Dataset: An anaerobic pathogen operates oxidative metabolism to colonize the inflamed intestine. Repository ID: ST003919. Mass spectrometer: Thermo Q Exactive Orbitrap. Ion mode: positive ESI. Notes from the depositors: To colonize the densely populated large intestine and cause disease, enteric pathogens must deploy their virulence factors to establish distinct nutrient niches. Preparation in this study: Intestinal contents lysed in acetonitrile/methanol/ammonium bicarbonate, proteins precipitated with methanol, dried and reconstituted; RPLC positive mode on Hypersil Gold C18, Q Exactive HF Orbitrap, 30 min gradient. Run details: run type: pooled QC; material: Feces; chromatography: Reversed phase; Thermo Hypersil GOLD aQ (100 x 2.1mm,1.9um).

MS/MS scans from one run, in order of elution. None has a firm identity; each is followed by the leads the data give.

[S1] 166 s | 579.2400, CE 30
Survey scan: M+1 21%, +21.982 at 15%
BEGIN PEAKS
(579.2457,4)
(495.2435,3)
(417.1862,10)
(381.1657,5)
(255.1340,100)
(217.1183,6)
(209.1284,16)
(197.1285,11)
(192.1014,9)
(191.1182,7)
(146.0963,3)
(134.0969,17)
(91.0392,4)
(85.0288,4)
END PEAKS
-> Best ion formula, uncertain: C24H39N2O14+.
Fragment ions: 85.0288 C4H5O2+ | 91.0392 C3H7O3+ | 134.0969 C9H12N+ | 191.1182 C11H15N2O+ | 192.1014 C11H14NO2+ | 197.1285 C10H17N2O2+ | 209.1284 C11H17N2O2+ | 217.1183 C9H17N2O4+ | 255.1340 C12H19N2O4+ | 381.1657 C18H25N2O7+ loss of C6H14O7 | 417.1862 C18H29N2O9+ loss of C6H10O5 | 579.2457 C24H39N2O14+ precursor

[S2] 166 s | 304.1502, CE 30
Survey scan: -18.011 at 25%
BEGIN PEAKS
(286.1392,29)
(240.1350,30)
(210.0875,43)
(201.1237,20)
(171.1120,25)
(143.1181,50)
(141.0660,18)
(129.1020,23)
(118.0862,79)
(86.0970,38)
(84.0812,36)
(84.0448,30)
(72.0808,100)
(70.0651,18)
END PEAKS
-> Best ion formula, uncertain: C12H22N3O6+. This spectrum alone may not be enough to confirm it.
Fragment ions: 70.0651 C4H8N+ | 72.0808 C4H10N+ | 84.0448 C4H6NO+ | 84.0812 C5H10N+ | 86.0970 C5H12N+ | 118.0862 C5H12NO2+ loss of C7H10N2O4 | 129.1020 C6H13N2O+ loss of C6H9NO5 | 141.0660 C6H9N2O2+ loss of C6H13NO4 | 143.1181 C7H15N2O+ loss of C5H7NO5 | 171.1120 C8H15N2O2+ loss of C4H7NO4 | 201.1237 C9H17N2O3+ loss of C3H5NO3 | 210.0875 C9H12N3O3+ loss of C3H10O3 | 240.1350 C11H18N3O3+ loss of CH2O2 + H2O | 286.1392 C12H20N3O5+ loss of H2O

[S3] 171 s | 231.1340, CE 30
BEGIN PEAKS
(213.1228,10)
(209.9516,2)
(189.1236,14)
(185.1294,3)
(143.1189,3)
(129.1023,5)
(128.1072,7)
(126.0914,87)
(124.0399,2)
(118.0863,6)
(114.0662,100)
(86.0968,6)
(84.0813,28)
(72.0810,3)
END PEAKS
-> Composition C10H19N2O4+; not identified further. Class: Carboxylic acids and derivatives.
Fragment ions: 84.0813 C5H10N+ loss of C5H9NO4 | 86.0968 C5H12N+ loss of C5H7NO4 | 118.0863 C5H12NO2+ loss of C5H7NO2 | 126.0914 C7H12NO+ loss of C3H7NO3 | 128.1072 C7H14NO+ loss of C3H5NO3 | 129.1023 C6H13N2O+ loss of C4H6O3 | 189.1236 C8H17N2O3+ loss of C2H2O | 213.1228 C10H17N2O3+ loss of H2O

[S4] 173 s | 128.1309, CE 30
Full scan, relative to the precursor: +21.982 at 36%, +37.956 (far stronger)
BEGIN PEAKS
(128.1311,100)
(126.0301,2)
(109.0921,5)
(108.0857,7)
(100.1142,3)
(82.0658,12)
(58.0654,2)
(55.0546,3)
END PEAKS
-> Low-mass fragments fit 58.0654 C3H8N+, 55.0546 C4H7+.

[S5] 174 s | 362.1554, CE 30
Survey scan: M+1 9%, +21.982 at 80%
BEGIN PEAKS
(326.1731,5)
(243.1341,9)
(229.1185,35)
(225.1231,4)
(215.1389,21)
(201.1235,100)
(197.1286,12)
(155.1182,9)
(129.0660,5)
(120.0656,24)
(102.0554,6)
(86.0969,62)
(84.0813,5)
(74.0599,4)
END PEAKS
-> Tentatively Asp-Leu-Asp, CC(C)CC(NC(=O)C(N)CC(=O)O)C(=O)NC(CC(=O)O)C(=O)O or a related isomer (C14H23N3O8, [M+H]+).
Fragment ions: 74.0599 C3H8NO+ | 84.0813 C5H10N+ | 86.0969 C5H12N+ | 102.0554 C4H8NO2+ | 120.0656 C4H10NO3+ | 129.0660 C5H9N2O2+ | 155.1182 C8H15N2O+ | 197.1286 C10H17N2O2+ loss of C4H7NO6 | 201.1235 C9H17N2O3+ loss of C5H7NO5 | 215.1389 C10H19N2O3+ loss of C4H5NO5 | 225.1231 C11H17N2O3+ loss of C3H7NO5 | 229.1185 C10H17N2O4+ loss of C4H7NO4 | 243.1341 C11H19N2O4+ loss of C3H5NO4
Possible structures for C14H23N3O8 [M+H]+ (probability): Asp-Ile-Asp, CCC(C)C(NC(=O)C(N)CC(=O)O)C(=O)NC(CC(=O)O)C(=O)O 0.10 | Asp-Leu-Asp, CC(C)CC(NC(=O)C(N)CC(=O)O)C(=O)NC(CC(=O)O)C(=O)O 0.08 | CC(C)CC(NC(=O)CC(N)C(=O)O)C(=O)NC(CC(=O)O)C(=O)O (in silico) 0.04 | none of these 0.78

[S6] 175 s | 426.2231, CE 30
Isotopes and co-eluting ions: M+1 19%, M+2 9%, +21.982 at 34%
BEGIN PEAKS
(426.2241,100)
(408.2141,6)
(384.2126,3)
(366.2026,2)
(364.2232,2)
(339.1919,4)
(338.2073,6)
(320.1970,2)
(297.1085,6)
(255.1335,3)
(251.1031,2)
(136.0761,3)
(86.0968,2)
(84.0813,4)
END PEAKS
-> C20H32N3O7+; most likely C20H31N3O7 as [M+H]+. No structure assigned.
Fragment ions: 84.0813 C5H10N+ | 86.0968 C5H12N+ | 136.0761 C8H10NO+ | 251.1031 C12H15N2O4+ loss of C8H17NO3 | 255.1335 C12H19N2O4+ loss of C8H13NO3 | 297.1085 C13H17N2O6+ loss of C7H15NO | 320.1970 C17H26N3O3+ loss of C3H6O4 | 338.2073 C17H28N3O4+ loss of C3H4O3 | 339.1919 C17H27N2O5+ loss of C3H5NO2 | 364.2232 C19H30N3O4+ loss of CH2O3 | 366.2026 C18H28N3O5+ loss of C2H4O2 | 384.2126 C18H30N3O6+ loss of C2H2O | 408.2141 C20H30N3O6+ loss of H2O | 426.2241 C20H32N3O7+ precursor

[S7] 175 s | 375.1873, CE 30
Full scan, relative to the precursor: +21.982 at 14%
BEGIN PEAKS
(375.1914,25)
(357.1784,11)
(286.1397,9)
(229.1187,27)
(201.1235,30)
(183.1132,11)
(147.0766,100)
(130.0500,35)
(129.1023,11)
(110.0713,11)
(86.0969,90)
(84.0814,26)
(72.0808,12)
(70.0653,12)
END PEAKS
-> Tentatively Leu-Asp-Gln, CC(C)CC(N)C(=O)NC(CC(=O)O)C(=O)NC(CCC(N)=O)C(=O)O or a related isomer (C15H26N4O7, [M+H]+).
Fragment ions: 70.0653 C4H8N+ | 72.0808 C4H10N+ | 84.0814 C5H10N+ | 86.0969 C5H12N+ | 110.0713 C5H8N3+ | 129.1023 C6H13N2O+ | 130.0500 C5H8NO3+ | 147.0766 C5H11N2O3+ | 183.1132 C9H15N2O2+ loss of C6H12N2O5 | 201.1235 C9H17N2O3+ loss of C6H10N2O4 | 229.1187 C10H17N2O4+ loss of C5H10N2O3 | 286.1397 C12H20N3O5+ loss of C3H7NO2 | 357.1784 C15H25N4O6+ loss of H2O | 375.1914 C15H27N4O7+ precursor

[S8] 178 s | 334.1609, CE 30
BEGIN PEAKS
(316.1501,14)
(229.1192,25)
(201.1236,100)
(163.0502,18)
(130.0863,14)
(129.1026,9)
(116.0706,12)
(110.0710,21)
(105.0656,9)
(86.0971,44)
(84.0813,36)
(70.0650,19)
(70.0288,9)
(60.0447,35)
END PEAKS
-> C13H24N3O7+; most likely C13H23N3O7 as [M+H]+. No structure assigned. A better scan would help confirm this. The spectrum may be mixed.
Fragment ions: 60.0447 C2H6NO+ | 70.0288 C3H4NO+ | 70.0650 C4H8N+ | 84.0813 C5H10N+ | 86.0971 C5H12N+ | 105.0656 C3H9N2O2+ | 110.0710 C5H8N3+ | 116.0706 C5H10NO2+ | 129.1026 C6H13N2O+ | 130.0863 C6H12NO2+ | 163.0502 C8H7N2O2+ loss of C5H17NO5 | 201.1236 C9H17N2O3+ loss of C4H7NO4 | 229.1192 C10H17N2O4+ loss of C3H7NO3 | 316.1501 C13H22N3O6+ loss of H2O

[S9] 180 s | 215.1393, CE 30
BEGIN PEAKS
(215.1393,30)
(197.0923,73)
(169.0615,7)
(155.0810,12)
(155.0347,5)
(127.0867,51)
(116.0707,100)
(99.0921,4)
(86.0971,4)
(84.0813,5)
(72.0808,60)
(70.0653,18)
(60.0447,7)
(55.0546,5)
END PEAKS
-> Tentatively Valylproline, CC(C)C(N)C(=O)N1CCCC1C(=O)O or a related isomer (C10H18N2O3, [M+H]+). Class: Carboxylic acids and derivatives. The spectrum may be mixed.
Fragment ions: 55.0546 C4H7+ loss of C6H12N2O3 | 60.0447 C2H6NO+ loss of C8H13NO2 | 70.0653 C4H8N+ loss of C6H11NO3 | 72.0808 C4H10N+ loss of C6H9NO3 | 84.0813 C5H10N+ loss of C5H9NO3 | 86.0971 C5H12N+ loss of C5H7NO3 | 99.0921 C5H11N2+ loss of C5H8O3 | 116.0707 C5H10NO2+ loss of C5H9NO | 127.0867 C6H11N2O+ loss of C4H8O2 | 155.0810 C7H11N2O2+ loss of C3H8O | 215.1393 C10H19N2O3+ precursor
Possible structures for C10H18N2O3 [M+H]+ (probability): Valylproline, CC(C)C(N)C(=O)N1CCCC1C(=O)O 0.39 | none of these 0.61

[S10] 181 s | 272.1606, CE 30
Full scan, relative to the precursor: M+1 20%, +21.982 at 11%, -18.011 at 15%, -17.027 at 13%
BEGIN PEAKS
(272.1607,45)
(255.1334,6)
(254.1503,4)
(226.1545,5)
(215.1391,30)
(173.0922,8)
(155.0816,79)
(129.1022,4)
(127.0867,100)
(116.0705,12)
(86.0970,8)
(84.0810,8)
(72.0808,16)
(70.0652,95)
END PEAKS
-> Tentatively Gly-Pro-Val, CC(C)C(NC(=O)C1CCCN1C(=O)CN)C(=O)O or a related isomer (C12H21N3O4, [M+H]+). Class: Polypeptides.
Fragment ions: 70.0652 C4H8N+ | 72.0808 C4H10N+ | 84.0810 C5H10N+ loss of C7H12N2O4 | 86.0970 C5H12N+ loss of C7H10N2O4 | 116.0705 C5H10NO2+ loss of C7H12N2O2 | 127.0867 C6H11N2O+ loss of C6H11NO3 | 129.1022 C6H13N2O+ loss of C6H9NO3 | 155.0816 C7H11N2O2+ loss of C5H11NO2 | 173.0922 C7H13N2O3+ loss of C5H9NO | 215.1391 C10H19N2O3+ loss of C2H3NO | 226.1545 C11H20N3O2+ loss of CH2O2 | 254.1503 C12H20N3O3+ loss of H2O | 255.1334 C12H19N2O4+ loss of NH3 | 272.1607 C12H22N3O4+ precursor
Possible structures for C12H21N3O4 [M+H]+ (probability): Gly-Pro-Val, CC(C)C(NC(=O)C1CCCN1C(=O)CN)C(=O)O 0.68 | none of these 0.32

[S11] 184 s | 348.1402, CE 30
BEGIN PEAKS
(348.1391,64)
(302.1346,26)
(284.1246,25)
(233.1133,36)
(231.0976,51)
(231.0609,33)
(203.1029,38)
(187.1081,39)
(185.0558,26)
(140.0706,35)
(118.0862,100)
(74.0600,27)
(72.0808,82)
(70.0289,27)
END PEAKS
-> Tentatively Asp-Asp-Val, CC(C)C(NC(=O)C(CC(=O)O)NC(=O)C(N)CC(=O)O)C(=O)O or a related isomer (C13H21N3O8, [M+H]+). The spectrum may be mixed.
Fragment ions: 70.0289 C3H4NO+ | 72.0808 C4H10N+ | 74.0600 C3H8NO+ | 118.0862 C5H12NO2+ | 140.0706 C7H10NO2+ | 185.0558 C7H9N2O4+ loss of C6H13NO4 | 187.1081 C8H15N2O3+ loss of C5H7NO5 | 203.1029 C8H15N2O4+ loss of C5H7NO4 | 231.0609 C8H11N2O6+ loss of C5H11NO2 | 231.0976 C9H15N2O5+ loss of C4H7NO3 | 233.1133 C9H17N2O5+ loss of C4H5NO3 | 284.1246 C12H18N3O5+ loss of CH2O2 + H2O | 302.1346 C12H20N3O6+ loss of CH2O2 | 348.1391 C13H22N3O8+ precursor
Possible structures for C13H21N3O8 [M+H]+ (probability): Asp-Asp-Val, CC(C)C(NC(=O)C(CC(=O)O)NC(=O)C(N)CC(=O)O)C(=O)O 0.26 | none of these 0.74

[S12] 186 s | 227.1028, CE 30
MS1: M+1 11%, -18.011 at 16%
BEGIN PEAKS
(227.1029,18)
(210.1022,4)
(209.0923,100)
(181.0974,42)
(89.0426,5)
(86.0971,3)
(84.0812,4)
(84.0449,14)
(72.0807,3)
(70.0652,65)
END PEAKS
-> Tentatively Cyclo(Pro-Glu), O=C(O)CCC1NC(=O)C2CCCN2C1=O or a related isomer (C10H14N2O4, [M+H]+). Class: Carboxylic acids and derivatives.
Fragment ions: 70.0652 C4H8N+ loss of C6H7NO4 | 84.0449 C4H6NO+ loss of C6H9NO3 | 84.0812 C5H10N+ loss of C5H5NO4 | 181.0974 C9H13N2O2+ loss of CH2O2 | 209.0923 C10H13N2O3+ loss of H2O | 227.1029 C10H15N2O4+ precursor
Possible structures for C10H14N2O4 [M+H]+ (probability): Cyclo(Pro-Glu), O=C(O)CCC1NC(=O)C2CCCN2C1=O 0.59 | PyroGlu-Pro, O=C1CCC(C(=O)N2CCCC2C(=O)O)N1 0.04 | O=C(O)C1CCC(=O)N1C(=O)C1CCCN1 0.03 | none of these 0.34

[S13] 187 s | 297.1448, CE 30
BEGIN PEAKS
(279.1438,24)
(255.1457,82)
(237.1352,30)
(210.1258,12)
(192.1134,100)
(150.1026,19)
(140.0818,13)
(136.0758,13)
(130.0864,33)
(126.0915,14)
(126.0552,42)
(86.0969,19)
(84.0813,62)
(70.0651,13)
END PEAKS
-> Low-mass fragments fit 150.1026 C8H12N3+, 140.0818 C6H10N3O+, 136.0758 C8H10NO+, 130.0864 C6H12NO2+, 126.0915 C7H12NO+, 126.0552 C6H8NO2+, 86.0969 C5H12N+, 84.0813 C5H10N+, 70.0651 C4H8N+. Often a marker: 86.0969 (leucine or isoleucine immonium), 84.0813 (lysine or pipecolate immonium); isomers are possible. The spectrum may be mixed.

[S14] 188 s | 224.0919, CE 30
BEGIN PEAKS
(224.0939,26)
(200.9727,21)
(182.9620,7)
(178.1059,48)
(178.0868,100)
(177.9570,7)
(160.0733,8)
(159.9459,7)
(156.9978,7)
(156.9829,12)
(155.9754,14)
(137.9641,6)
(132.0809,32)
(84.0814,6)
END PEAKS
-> Best ion formula, uncertain: C11H14NO4+. This spectrum alone may not be enough to confirm it. The spectrum may be mixed.
Fragment ions: 84.0814 C5H10N+ loss of C6H4O4 | 132.0809 C9H10N+ loss of C2H4O4 | 178.0868 C10H12NO2+ loss of CH2O2 | 224.0939 C11H14NO4+ precursor

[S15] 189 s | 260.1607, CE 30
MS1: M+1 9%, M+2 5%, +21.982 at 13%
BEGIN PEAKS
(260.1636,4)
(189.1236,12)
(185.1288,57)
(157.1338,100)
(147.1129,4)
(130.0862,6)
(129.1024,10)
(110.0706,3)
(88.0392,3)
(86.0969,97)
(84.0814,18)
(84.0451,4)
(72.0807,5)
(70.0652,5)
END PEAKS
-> C11H22N3O4+; most likely C11H21N3O4 as [M+H]+. No structure assigned. Class: Carboxylic acids and derivatives. A better scan would help confirm this.
Fragment ions: 70.0652 C4H8N+ loss of C7H14N2O4 | 72.0807 C4H10N+ loss of C7H12N2O4 | 84.0814 C5H10N+ loss of C6H12N2O4 | 86.0969 C5H12N+ loss of C6H10N2O4 | 129.1024 C6H13N2O+ loss of C5H9NO3 | 130.0862 C6H12NO2+ loss of C5H10N2O2 | 147.1129 C6H15N2O2+ loss of C5H7NO2 | 157.1338 C8H17N2O+ loss of C3H5NO3 | 185.1288 C9H17N2O2+ loss of C2H5NO2 | 189.1236 C8H17N2O3+ loss of C3H5NO | 260.1636 C11H22N3O4+ precursor
Possible structures for C11H21N3O4 [M+H]+ (probability): Gln-Ile, CCC(C)C(NC(=O)C(N)CCC(N)=O)C(=O)O 0.09 | Gln-Leu, CC(C)CC(NC(=O)C(N)CCC(N)=O)C(=O)O 0.05 | none of these 0.86

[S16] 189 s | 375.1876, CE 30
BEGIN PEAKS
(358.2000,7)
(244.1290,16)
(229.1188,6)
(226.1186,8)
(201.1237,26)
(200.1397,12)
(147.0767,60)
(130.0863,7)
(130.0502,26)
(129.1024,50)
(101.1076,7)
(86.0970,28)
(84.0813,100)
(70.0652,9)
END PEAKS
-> Tentatively Leu-Asp-Gln, CC(C)CC(N)C(=O)NC(CC(=O)O)C(=O)NC(CCC(N)=O)C(=O)O or a related isomer (C15H26N4O7, [M+H]+). The spectrum may be mixed.
Fragment ions: 70.0652 C4H8N+ | 84.0813 C5H10N+ | 86.0970 C5H12N+ | 101.1076 C5H13N2+ | 129.1024 C6H13N2O+ | 130.0502 C5H8NO3+ | 130.0863 C6H12NO2+ | 147.0767 C5H11N2O3+ | 200.1397 C9H18N3O2+ loss of C6H9NO5 | 201.1237 C9H17N2O3+ loss of C6H10N2O4 | 226.1186 C10H16N3O3+ loss of C5H11NO4 | 229.1188 C10H17N2O4+ loss of C5H10N2O3 | 244.1290 C10H18N3O4+ loss of C5H9NO3

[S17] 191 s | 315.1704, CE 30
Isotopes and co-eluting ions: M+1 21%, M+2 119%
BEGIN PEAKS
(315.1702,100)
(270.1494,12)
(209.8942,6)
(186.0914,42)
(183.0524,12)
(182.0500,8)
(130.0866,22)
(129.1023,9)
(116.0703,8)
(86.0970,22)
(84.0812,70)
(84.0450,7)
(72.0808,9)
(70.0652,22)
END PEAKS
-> Composition C18H23N2O3+; not identified further. A better scan would help confirm this.
Fragment ions: 70.0652 C4H8N+ | 72.0808 C4H10N+ | 84.0450 C4H6NO+ | 84.0812 C5H10N+ | 86.0970 C5H12N+ | 116.0703 C5H10NO2+ loss of C13H13NO | 129.1023 C6H13N2O+ loss of C12H10O2 | 130.0866 C6H12NO2+ loss of C12H11NO | 186.0914 C12H12NO+ loss of C6H11NO2 | 270.1494 C17H20NO2+ loss of CH3NO | 315.1702 C18H23N2O3+ precursor

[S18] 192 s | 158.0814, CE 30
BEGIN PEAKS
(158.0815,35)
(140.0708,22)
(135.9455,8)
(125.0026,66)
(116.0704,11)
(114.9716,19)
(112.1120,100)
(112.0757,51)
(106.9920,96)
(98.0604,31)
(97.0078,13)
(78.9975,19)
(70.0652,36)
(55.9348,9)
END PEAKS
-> Composition C7H12NO3+; not identified further. Some main peaks are unassigned, so the spectrum may be mixed. The spectrum may be mixed.

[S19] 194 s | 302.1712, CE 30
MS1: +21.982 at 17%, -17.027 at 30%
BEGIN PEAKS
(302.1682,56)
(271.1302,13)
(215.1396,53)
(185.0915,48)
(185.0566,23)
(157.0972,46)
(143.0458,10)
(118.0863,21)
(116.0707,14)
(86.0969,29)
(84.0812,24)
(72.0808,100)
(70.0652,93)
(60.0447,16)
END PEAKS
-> Mass differences fit CH5N to 271.1302. Low-mass fragments fit 157.0972 C7H13N2O2+, 143.0458 C5H7N2O3+, 118.0863 C5H12NO2+, 116.0707 C5H10NO2+, 86.0969 C5H12N+, 84.0812 C5H10N+, 72.0808 C4H10N+, 70.0652 C4H8N+, 60.0447 C2H6NO+. Often a marker: 86.0969 (leucine or isoleucine immonium), 84.0812 (lysine or pipecolate immonium), 70.0652 (proline immonium); isomers are possible. Candidate ion formulas, none certain: C13H24N3O5+ (81% of fragment height).

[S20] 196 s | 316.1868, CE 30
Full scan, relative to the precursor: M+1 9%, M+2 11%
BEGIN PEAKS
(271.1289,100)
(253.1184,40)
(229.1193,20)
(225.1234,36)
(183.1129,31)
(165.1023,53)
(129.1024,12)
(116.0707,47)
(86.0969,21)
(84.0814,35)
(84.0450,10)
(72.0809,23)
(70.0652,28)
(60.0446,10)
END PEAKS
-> Best ion formula, uncertain: C14H26N3O5+.
Fragment ions: 60.0446 C2H6NO+ | 70.0652 C4H8N+ | 72.0809 C4H10N+ | 84.0450 C4H6NO+ | 84.0814 C5H10N+ | 86.0969 C5H12N+ | 116.0707 C5H10NO2+ | 129.1024 C6H13N2O+ loss of C8H13NO4 | 165.1023 C9H13N2O+ loss of C5H13NO4 | 183.1129 C9H15N2O2+ loss of C5H11NO3 | 225.1234 C11H17N2O3+ loss of C3H9NO2 | 229.1193 C10H17N2O4+ loss of C4H9NO | 253.1184 C12H17N2O4+ loss of C2H9NO | 271.1289 C12H19N2O5+ loss of C2H7N
Possible structures for C14H25N3O5 [M+H]+ (probability): Leu-Ser-Pro, CC(C)CC(N)C(=O)NC(CO)C(=O)N1CCCC1C(=O)O 0.06 | Ser-Leu-Pro, CC(C)CC(NC(=O)C(N)CO)C(=O)N1CCCC1C(=O)O 0.05 | Thr-Val-Pro, CC(C)C(NC(=O)C(N)C(C)O)C(=O)N1CCCC1C(=O)O 0.05 | Ser-Ile-Pro, CCC(C)C(NC(=O)C(N)CO)C(=O)N1CCCC1C(=O)O 0.04 | none of these 0.80

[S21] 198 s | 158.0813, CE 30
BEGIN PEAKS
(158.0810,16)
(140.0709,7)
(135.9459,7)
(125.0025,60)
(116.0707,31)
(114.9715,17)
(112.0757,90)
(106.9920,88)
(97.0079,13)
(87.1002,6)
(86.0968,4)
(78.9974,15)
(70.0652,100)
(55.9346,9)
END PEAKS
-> [M+H]+ of C7H11NO3, probably N-acetylproline, CC(=O)N1CCCC1C(=O)O. Class: Carboxylic acids and derivatives.
Fragment ions: 70.0652 C4H8N+ pyrrolinium (proline/pyrrolidine immonium) | 86.0968 C5H12N+ loss of C2O3 | 112.0757 C6H10NO+ loss of CH2O2 | 116.0707 C5H10NO2+ loss of C2H2O | 140.0709 C7H10NO2+ loss of H2O | 158.0810 C7H12NO3+ precursor
Possible structures for C7H11NO3 [M+H]+ (probability): N-acetylproline, CC(=O)N1CCCC1C(=O)O 0.77 | 2-acetamidopent-4-enoic acid, C=CCC(NC(C)=O)C(=O)O 0.03 | none of these 0.20

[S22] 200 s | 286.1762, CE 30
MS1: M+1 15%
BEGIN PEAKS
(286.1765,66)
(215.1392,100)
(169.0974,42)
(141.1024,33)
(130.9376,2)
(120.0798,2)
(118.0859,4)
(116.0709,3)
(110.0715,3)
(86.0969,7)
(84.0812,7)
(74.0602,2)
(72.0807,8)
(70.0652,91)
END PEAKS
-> Tentatively Ala-Pro-Val, CC(N)C(=O)N1CCCC1C(=O)NC(C(=O)O)C(C)C or a related isomer (C13H23N3O4, [M+H]+). Class: Carboxylic acids and derivatives.
Fragment ions: 70.0652 C4H8N+ | 72.0807 C4H10N+ | 84.0812 C5H10N+ | 86.0969 C5H12N+ | 141.1024 C7H13N2O+ loss of C6H11NO3 | 169.0974 C8H13N2O2+ loss of C5H11NO2 | 215.1392 C10H19N2O3+ loss of C3H5NO | 286.1765 C13H24N3O4+ precursor
Possible structures for C13H23N3O4 [M+H]+ (probability): Ala-Pro-Val, CC(N)C(=O)N1CCCC1C(=O)NC(C(=O)O)C(C)C 0.66 | none of these 0.34

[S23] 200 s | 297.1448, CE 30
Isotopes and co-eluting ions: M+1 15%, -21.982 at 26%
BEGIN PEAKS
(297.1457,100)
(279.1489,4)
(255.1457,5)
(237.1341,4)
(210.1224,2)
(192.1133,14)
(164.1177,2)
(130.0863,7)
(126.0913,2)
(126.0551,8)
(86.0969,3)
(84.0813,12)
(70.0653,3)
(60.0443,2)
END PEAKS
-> C14H21N2O5+; most likely C14H20N2O5 as [M+H]+. No structure assigned. Class: Carboxylic acids and derivatives. A better scan would help confirm this.
Fragment ions: 60.0443 C2H6NO+ | 70.0653 C4H8N+ | 84.0813 C5H10N+ | 86.0969 C5H12N+ | 126.0551 C6H8NO2+ loss of C8H13NO3 | 126.0913 C7H12NO+ loss of C7H9NO4 | 130.0863 C6H12NO2+ loss of C8H9NO3 | 297.1457 C14H21N2O5+ precursor
Possible structures (probability): CC(=O)NC(CCCCn1ccc(=O)c(O)c1C)C(=O)O as [M+H]+ (in silico) 0.06 | CC(=O)NC(CCCC[n+]1cc(O)cc(CO)c1)C(=O)O as [M]+ 0.06 | CC(=O)NC(CCCCn1cc(O)c(=O)cc1C)C(=O)O as [M+H]+ (in silico) 0.05 | none of these 0.83

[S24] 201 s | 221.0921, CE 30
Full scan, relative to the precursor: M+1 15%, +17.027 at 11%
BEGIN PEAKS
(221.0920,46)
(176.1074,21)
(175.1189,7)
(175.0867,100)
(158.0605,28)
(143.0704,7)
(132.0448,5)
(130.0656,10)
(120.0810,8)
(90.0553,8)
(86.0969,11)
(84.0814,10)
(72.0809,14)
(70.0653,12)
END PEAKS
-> [M+H]+ of C11H12N2O3; best candidate, uncertain: Oxindolylalanine, NC(CC1C(=O)Nc2ccccc21)C(=O)O.
Fragment ions: 70.0653 C4H8N+ loss of C7H5NO3 | 84.0814 C5H10N+ loss of C6H3NO3 | 90.0553 C3H8NO2+ loss of C8H5NO | 120.0810 C8H10N+ loss of C3H3NO3 | 130.0656 C9H8N+ loss of C2H5NO3 | 132.0448 C8H6NO+ loss of C3H7NO2 | 143.0704 C7H11O3+ loss of C4H2N2 | 158.0605 C10H8NO+ loss of CH5NO2 | 175.0867 C10H11N2O+ loss of CH2O2 | 221.0920 C11H13N2O3+ precursor
Possible structures for C11H12N2O3 [M+H]+ (probability): Oxindolylalanine, NC(CC1C(=O)Nc2ccccc21)C(=O)O 0.58 | 5-hydroxy-l-tryptophan, NC(Cc1c[nH]c2ccc(O)cc12)C(=O)O 0.04 | 2-(3-pyridin-3-ylprop-2-enoylamino)propanoic acid, CC(NC(=O)C=Cc1cccnc1)C(=O)O 0.03 | none of these 0.35

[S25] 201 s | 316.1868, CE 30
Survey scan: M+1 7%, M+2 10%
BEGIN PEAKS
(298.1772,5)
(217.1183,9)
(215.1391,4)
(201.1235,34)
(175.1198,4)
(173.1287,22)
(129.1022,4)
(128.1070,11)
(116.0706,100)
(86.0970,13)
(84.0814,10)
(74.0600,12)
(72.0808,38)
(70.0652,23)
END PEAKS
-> Tentatively Thr-Val-Pro, CC(C)C(NC(=O)C(N)C(C)O)C(=O)N1CCCC1C(=O)O or a related isomer (C14H25N3O5, [M+H]+). Class: Carboxylic acids and derivatives.
Fragment ions: 70.0652 C4H8N+ | 72.0808 C4H10N+ | 74.0600 C3H8NO+ | 84.0814 C5H10N+ | 86.0970 C5H12N+ | 116.0706 C5H10NO2+ | 128.1070 C7H14NO+ loss of C7H12N2O4 | 129.1022 C6H13N2O+ loss of C8H13NO4 | 173.1287 C8H17N2O2+ loss of C6H9NO3 | 201.1235 C9H17N2O3+ loss of C5H9NO2 | 215.1391 C10H19N2O3+ loss of C4H7NO2 | 217.1183 C9H17N2O4+ loss of C5H9NO | 298.1772 C14H24N3O4+ loss of H2O
Possible structures for C14H25N3O5 [M+H]+ (probability): Thr-Val-Pro, CC(C)C(NC(=O)C(N)C(C)O)C(=O)N1CCCC1C(=O)O 0.24 | Val-Thr-Pro, CC(C)C(N)C(=O)NC(C(=O)N1CCCC1C(=O)O)C(C)O 0.09 | none of these 0.67

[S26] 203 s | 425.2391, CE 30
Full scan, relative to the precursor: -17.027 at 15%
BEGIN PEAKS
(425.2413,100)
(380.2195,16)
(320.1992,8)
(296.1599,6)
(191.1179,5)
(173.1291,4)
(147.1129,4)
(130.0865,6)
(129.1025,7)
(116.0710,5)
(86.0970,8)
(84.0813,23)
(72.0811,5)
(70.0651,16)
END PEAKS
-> Composition C20H33N4O6+; not identified further. Class: Carboxylic acids and derivatives. A better scan would help confirm this.
Fragment ions: 70.0651 C4H8N+ | 72.0811 C4H10N+ | 84.0813 C5H10N+ | 86.0970 C5H12N+ | 116.0710 C5H10NO2+ | 129.1025 C6H13N2O+ | 130.0865 C6H12NO2+ | 147.1129 C6H15N2O2+ | 173.1291 C8H17N2O2+ | 191.1179 C11H15N2O+ | 296.1599 C14H22N3O4+ loss of C6H11NO2 | 380.2195 C19H30N3O5+ loss of CH3NO | 425.2413 C20H33N4O6+ precursor

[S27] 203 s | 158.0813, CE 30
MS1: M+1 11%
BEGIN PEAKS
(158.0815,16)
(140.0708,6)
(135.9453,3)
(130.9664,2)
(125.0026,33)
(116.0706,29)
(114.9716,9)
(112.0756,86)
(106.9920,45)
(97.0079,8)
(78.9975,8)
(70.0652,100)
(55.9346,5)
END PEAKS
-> [M+H]+ of C7H11NO3, probably N-acetylproline, CC(=O)N1CCCC1C(=O)O. Class: Carboxylic acids and derivatives.
Fragment ions: 70.0652 C4H8N+ pyrrolinium (proline/pyrrolidine immonium) | 112.0756 C6H10NO+ loss of CH2O2 | 116.0706 C5H10NO2+ loss of C2H2O | 140.0708 C7H10NO2+ loss of H2O | 158.0815 C7H12NO3+ precursor
Possible structures for C7H11NO3 [M+H]+ (probability): N-acetylproline, CC(=O)N1CCCC1C(=O)O 0.78 | 2-acetamidopent-4-enoic acid, C=CCC(NC(C)=O)C(=O)O 0.03 | none of these 0.19

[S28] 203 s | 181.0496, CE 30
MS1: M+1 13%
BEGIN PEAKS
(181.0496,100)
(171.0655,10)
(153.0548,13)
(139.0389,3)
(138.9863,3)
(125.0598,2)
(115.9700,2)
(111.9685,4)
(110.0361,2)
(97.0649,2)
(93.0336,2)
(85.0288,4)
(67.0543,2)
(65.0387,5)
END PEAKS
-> Tentatively Syringic acid, COc1cc(C(=O)O)cc(OC)c1O or a related isomer (C9H10O5, [M+H-H2O]+). Class: Benzene and substituted derivatives.
Fragment ions: 65.0387 C5H5+ loss of C4H4O4 | 67.0543 C5H7+ loss of C4H2O4 | 85.0288 C4H5O2+ loss of C5H4O2 | 93.0336 C6H5O+ loss of C3H4O3 | 97.0649 C6H9O+ loss of C3O3 | 110.0361 C6H6O2+• | 125.0598 C7H9O2+ loss of C2O2 | 139.0389 C7H7O3+ loss of C2H2O | 153.0548 C8H9O3+ loss of CO | 181.0496 C9H9O4+ precursor
Possible structures for C9H10O5 [M+H-H2O]+ (probability): Syringic acid, COc1cc(C(=O)O)cc(OC)c1O 0.43 | 3-Hydroxy-4,5-dimethoxybenzoic acid, COc1cc(C(=O)O)cc(O)c1OC 0.04 | none of these 0.53

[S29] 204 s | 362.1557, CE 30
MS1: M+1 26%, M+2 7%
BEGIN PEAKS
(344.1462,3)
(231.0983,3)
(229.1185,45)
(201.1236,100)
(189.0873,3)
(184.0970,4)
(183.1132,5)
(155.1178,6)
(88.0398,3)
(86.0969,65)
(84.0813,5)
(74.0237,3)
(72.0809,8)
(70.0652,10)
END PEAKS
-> Tentatively Asp-Leu-Asp, CC(C)CC(NC(=O)C(N)CC(=O)O)C(=O)NC(CC(=O)O)C(=O)O or a related isomer (C14H23N3O8, [M+H]+). Class: Peptidomimetics.
Fragment ions: 70.0652 C4H8N+ | 72.0809 C4H10N+ | 84.0813 C5H10N+ | 86.0969 C5H12N+ | 155.1178 C8H15N2O+ | 183.1132 C9H15N2O2+ loss of C5H9NO6 | 201.1236 C9H17N2O3+ loss of C5H7NO5 | 229.1185 C10H17N2O4+ loss of C4H7NO4
Possible structures for C14H23N3O8 [M+H]+ (probability): Asp-Ile-Asp, CCC(C)C(NC(=O)C(N)CC(=O)O)C(=O)NC(CC(=O)O)C(=O)O 0.10 | Asp-Leu-Asp, CC(C)CC(NC(=O)C(N)CC(=O)O)C(=O)NC(CC(=O)O)C(=O)O 0.08 | CC(C)CC(NC(=O)CC(N)C(=O)O)C(=O)NC(CC(=O)O)C(=O)O (in silico) 0.04 | none of these 0.78
